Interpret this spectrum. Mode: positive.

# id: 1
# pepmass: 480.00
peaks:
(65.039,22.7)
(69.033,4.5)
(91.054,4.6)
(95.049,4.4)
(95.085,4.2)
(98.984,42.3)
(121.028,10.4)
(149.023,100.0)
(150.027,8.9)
Fragments with one fitting formula: 121.028 C7H5O2+, 65.039 C5H5+. Retention time: 1072 s.

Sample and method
Species named by the depositors: Water
Preparation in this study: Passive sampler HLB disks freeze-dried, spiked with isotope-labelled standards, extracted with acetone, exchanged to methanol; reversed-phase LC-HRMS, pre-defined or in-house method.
Method: in-house method, reversed-phase LC-HRMS
Material: drinking water passive sampler extract
MassIVE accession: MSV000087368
